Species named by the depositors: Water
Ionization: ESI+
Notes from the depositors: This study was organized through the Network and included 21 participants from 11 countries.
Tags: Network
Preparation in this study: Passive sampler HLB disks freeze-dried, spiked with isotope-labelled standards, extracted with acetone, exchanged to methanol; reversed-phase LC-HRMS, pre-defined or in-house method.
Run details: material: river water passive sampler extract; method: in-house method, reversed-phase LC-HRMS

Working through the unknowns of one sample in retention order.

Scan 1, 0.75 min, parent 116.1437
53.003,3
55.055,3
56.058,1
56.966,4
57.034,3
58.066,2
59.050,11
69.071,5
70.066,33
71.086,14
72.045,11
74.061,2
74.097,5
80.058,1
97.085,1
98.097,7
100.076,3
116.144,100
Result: Ion formula probably C7H18N+. The call may need more than this one scan.

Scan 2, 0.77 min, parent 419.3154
57.071,56 (C4H9+)
71.086,100 (C5H11+)
85.102,42 (C6H13+)
90.977,3
149.023,60 (C8H5O3+)
150.027,4
328.322,3
Result: Likely formula C26H42O4 ([M+H]+, ion C26H43O4+). Class: Benzene and substituted derivatives. Confidence 0.98.
Ranked candidates for C26H42O4 [M+H]+: Diisononyl phthalate, CC(C)CCCCCCOC(=O)c1ccccc1C(=O)OCCCCCCC(C)C (30%); Bis(3,5,5-trimethylhexyl) phthalate, CC(CCOC(=O)c1ccccc1C(=O)OCCC(C)CC(C)(C)C)CC(C)(C)C (5%); bis(2,4-dimethylheptyl) benzene-1,2-dicarboxylate, CCCC(C)CC(C)COC(=O)c1ccccc1C(=O)OCC(C)CC(C)CCC (3%); none of these (62%)

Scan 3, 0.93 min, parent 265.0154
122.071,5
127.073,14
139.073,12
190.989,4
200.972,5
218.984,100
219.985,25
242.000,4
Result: Reads as metal adduct ion. Confidence 0.66.

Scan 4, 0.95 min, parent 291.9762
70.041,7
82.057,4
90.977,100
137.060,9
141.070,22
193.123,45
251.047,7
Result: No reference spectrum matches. No confident formula.

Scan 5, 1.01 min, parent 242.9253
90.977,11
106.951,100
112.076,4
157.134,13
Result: Reads as inorganic or metal-containing ion. Confidence 0.65.

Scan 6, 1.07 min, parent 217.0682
53.039,10 (C4H5+)
57.071,12 (C4H9+)
72.082,9
80.949,21
89.060,9 (C4H9O2+)
90.977,5
95.050,41 (C6H7O+)
96.053,4
101.060,4 (C5H9O2+)
105.045,14
111.044,19 (C6H7O2+)
129.055,9 (C6H9O3+ (CH5NaO3 lost))
142.996,100 (C3H4NaO5+ (C4H10O lost))
144.000,4
155.070,32
160.022,40
173.081,36
217.068,91 (precursor)
Result: Ion formula probably C7H14NaO6+. The call may need more than this one scan. Confidence 0.71.

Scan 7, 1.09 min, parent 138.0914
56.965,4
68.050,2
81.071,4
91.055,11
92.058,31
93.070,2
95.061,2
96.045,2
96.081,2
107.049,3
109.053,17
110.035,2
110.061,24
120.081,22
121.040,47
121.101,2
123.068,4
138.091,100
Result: Likely formula C8H11NO ([M+H]+, ion C8H12NO+).

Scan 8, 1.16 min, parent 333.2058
71.050,5 (C4H7O+)
107.086,25 (C8H11+)
109.102,9 (C8H13+)
125.096,22 (C8H13O+)
153.091,46 (C9H13O2+)
154.094,5
193.122,8 (C12H17O2+)
207.101,88 (C12H15O3+)
208.105,14
225.111,8 (C12H17O4+)
245.154,4 (C16H21O2+ (C4H8O2 lost))
257.153,8 (C17H21O2+ (C3H8O2 lost))
263.164,24 (C16H23O3+ (C4H6O lost))
264.168,3
275.164,100 (C17H23O3+ (C3H6O lost))
276.167,18
315.195,9 (C20H27O3+ (H2O lost))
315.232,9
Result: [M+H]+ of C20H28O4; a weak lead is Cannabichromanon, CCCCCc1cc(O)c2c(c1)OC(C)(C)C(CCC(C)=O)C2=O or something close to it. Class: Benzopyrans. Confidence 0.52.
Ranked candidates for C20H28O4 [M+H]+: Cannabichromanon, CCCCCc1cc(O)c2c(c1)OC(C)(C)C(CCC(C)=O)C2=O (47%); none of these (53%)

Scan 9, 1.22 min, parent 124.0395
55.055,1
56.966,2
67.055,2
79.018,1 (C5H3O+ (CH3NO lost))
79.055,3
80.050,12 (C5H6N+ (CO2 lost))
81.070,3
83.050,1
88.023,2
96.045,6 (C5H6NO+ (CO lost))
96.081,2
100.025,1
107.086,2
118.035,1
124.039,100 (precursor)
Result: Tentatively nicotinic acid, O=C(O)c1cccnc1 (C6H5NO2, [M+H]+). Class: Pyridines and derivatives. Confidence 0.59.
Ranked candidates for C6H5NO2 [M+H]+: nicotinic acid, O=C(O)c1cccnc1 (59%); Isonicotinic acid, O=C(O)c1ccncc1 (10%); 1,4-dihydrofuro[3,4-b]pyrrol-6-one, O=C1OCc2cc[nH]c21 (5%); none of these (26%)

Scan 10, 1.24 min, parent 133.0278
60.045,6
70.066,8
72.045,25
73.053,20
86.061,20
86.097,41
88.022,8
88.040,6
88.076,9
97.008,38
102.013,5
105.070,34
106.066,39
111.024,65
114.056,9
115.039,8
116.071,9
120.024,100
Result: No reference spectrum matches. No confident formula. Neutral losses: 2 H2O to 97.008.

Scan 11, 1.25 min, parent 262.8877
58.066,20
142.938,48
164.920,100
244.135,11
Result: Reads as inorganic or metal-containing ion. Confidence 0.80.

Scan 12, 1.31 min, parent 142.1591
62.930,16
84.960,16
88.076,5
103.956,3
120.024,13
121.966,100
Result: The ion is C9H20N+. A better scan would help confirm this. Some main peaks are unassigned, so the spectrum may be mixed.

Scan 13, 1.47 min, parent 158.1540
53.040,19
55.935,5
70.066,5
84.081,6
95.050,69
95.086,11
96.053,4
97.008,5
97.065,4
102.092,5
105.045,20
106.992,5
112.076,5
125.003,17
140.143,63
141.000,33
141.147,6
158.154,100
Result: Ion formula probably C9H20NO+.

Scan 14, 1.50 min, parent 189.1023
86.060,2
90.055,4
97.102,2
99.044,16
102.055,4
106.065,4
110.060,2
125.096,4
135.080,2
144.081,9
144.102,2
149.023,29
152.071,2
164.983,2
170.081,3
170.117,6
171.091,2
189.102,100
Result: Ion formula probably C11H13N2O+. The call may need more than this one scan.

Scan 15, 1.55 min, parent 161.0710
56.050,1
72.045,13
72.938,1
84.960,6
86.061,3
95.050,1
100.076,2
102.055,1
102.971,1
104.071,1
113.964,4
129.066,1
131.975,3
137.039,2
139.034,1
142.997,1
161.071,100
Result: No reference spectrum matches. No confident formula.

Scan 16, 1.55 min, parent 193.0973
58.066,7 (C3H8N+)
86.061,7 (C4H8NO+)
96.045,100 (C5H6NO+ (C5H7NO lost))
97.053,15
98.060,23 (C5H8NO+ (C5H5NO lost))
108.045,5 (C6H6NO+ (C4H7NO lost))
128.019,23
129.020,5
135.044,12 (C8H7O2+ (C2H6N2 lost))
148.075,5 (C9H10NO+ (CH3NO lost))
165.102,7 (C9H13N2O+ (CO lost))
175.087,8 (C10H11N2O+ (H2O lost))
193.097,40 (precursor)
Result: Ion formula probably C10H13N2O2+. Confidence 0.80.

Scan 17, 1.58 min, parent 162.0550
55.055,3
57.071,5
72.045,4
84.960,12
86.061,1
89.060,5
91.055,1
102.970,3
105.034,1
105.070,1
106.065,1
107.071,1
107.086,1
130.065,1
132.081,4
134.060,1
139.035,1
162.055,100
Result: Ion formula probably C9H8NO2+. The call may need more than this one scan.

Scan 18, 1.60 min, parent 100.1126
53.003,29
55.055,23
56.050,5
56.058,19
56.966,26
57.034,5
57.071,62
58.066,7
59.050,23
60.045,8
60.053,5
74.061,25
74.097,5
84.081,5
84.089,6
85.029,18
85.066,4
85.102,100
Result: Ion formula probably C6H14N+.

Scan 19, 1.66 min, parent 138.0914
56.966,10
67.055,8 (C5H7+ (C3H5NO lost))
69.071,3 (C5H9+ (C3H3NO lost))
81.070,4 (C6H9+ (C2H3NO lost))
91.055,4 (C7H7+ (CH5NO lost))
93.070,14 (C7H9+ (CH3NO lost))
95.073,4
95.086,15 (C7H11+ (HNCO lost))
96.045,4 (C5H6NO+ (C3H6 lost))
97.065,9 (C6H9O+ (C2H3N lost))
108.081,4 (C7H10N+ (CH2O lost))
109.053,34 (C6H7NO+•)
110.061,46 (C6H8NO+ (C2H4 lost))
110.097,23 (C7H12N+ (CO lost))
120.081,10 (C8H10N+ (H2O lost))
121.040,9
121.065,4 (C8H9O+ (NH3 lost))
138.091,100 (precursor)
Result: Likely formula C8H11NO ([M+H]+, ion C8H12NO+). Confidence 0.82.

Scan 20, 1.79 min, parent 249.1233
58.066,5 (C3H8N+)
186.059,4
231.113,100 (C13H15N2O2+ (H2O lost))
232.116,13
249.123,28 (precursor)
Result: Likely formula C13H16N2O3 ([M+H]+, ion C13H17N2O3+). Confidence 0.71.
Ranked candidates for C13H16N2O3 [M+H]+: CC1=C(N2CC2)C(=O)C(CCO)=C(N2CC2)C1=O (7%); Cc1c(CO)c2c(n1C)C(=O)C=C(N(C)C)C2=O (7%); none of these (86%)

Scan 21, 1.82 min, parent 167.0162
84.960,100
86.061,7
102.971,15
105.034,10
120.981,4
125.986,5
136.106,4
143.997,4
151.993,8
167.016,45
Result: Reads as calcium adduct ion (CaC2H11N2O2S+). Confidence 0.60.

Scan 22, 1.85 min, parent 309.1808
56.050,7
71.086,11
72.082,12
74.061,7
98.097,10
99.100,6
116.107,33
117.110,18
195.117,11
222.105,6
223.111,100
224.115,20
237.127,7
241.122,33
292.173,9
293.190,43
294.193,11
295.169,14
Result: Likely formula C16H24N2O4 ([M+H]+, ion C16H25N2O4+).

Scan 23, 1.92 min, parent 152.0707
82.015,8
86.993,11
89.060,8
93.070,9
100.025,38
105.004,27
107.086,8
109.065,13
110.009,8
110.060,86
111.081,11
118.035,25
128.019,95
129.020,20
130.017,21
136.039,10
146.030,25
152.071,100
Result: The ion is C8H10NO2+. Some main peaks are unassigned, so the spectrum may be mixed.

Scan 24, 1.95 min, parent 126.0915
55.055,11 (C4H7+ (C3H5NO lost))
56.966,10
58.066,58 (C3H8N+ (C4H4O lost))
69.034,68 (C4H5O+ (C3H7N lost))
81.070,15 (C6H9+ (CH3NO lost))
83.050,5 (C5H7O+ (C2H5N lost))
84.960,100
86.061,5 (C4H8NO+ (C3H4 lost))
86.097,3
98.060,6 (C5H8NO+ (C2H4 lost))
98.097,18 (C6H12N+ (CO lost))
102.971,13
109.065,3
126.091,100 (precursor)
Result: The ion is C7H12NO+. Confidence 1.00.

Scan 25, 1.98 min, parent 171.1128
67.055,21 (C5H7+)
72.045,4 (C3H6NO+ (C5H9NO lost))
74.061,7 (C3H8NO+ (C5H7NO lost))
83.086,8 (C6H11+ (C2H4N2O2 lost))
89.072,7 (C3H9N2O+ (C5H6O lost))
97.008,4
107.086,4
109.101,45
110.060,5 (C6H8NO+ (C2H7NO lost))
119.086,4
125.096,6
126.091,100 (C7H12NO+ (CH3NO lost))
127.095,8
128.951,5
146.961,5
148.018,5
148.977,9
154.086,13 (C8H12NO2+ (NH3 lost))
Result: Likely formula C8H14N2O2 ([M+H]+, ion C8H15N2O2+). Confidence 0.76.
